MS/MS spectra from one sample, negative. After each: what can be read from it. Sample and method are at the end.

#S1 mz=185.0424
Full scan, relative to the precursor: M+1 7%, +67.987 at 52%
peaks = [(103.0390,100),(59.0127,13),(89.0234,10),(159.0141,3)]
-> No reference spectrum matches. Formula: undetermined. RT 7.8 min. CE 30.

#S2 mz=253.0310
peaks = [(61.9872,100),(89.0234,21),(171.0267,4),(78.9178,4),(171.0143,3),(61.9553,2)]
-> Reads as inorganic or metal-containing ion. Confidence 0.80. RT 7.8 min. CE 30.

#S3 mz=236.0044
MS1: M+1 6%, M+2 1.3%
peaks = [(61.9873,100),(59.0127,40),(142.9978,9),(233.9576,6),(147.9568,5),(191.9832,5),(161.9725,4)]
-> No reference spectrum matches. Tentative formulas, best first: C6H6NO9- (score 0.81, explains 66%); C7H10NO4S2- (score 0.18, explains 66%). RT 7.8 min. CE 30.

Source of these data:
Organism: Mus musculus
Mass spectrometer: Thermo Q Exactive HF-X Orbitrap
This injection: material: Liver; method: HILIC negative mode; genotype: hepatic Pptc7 knockout; treatment: fasting 18 h; extract: acetonitrile/methanol/water 4/4/2
Project: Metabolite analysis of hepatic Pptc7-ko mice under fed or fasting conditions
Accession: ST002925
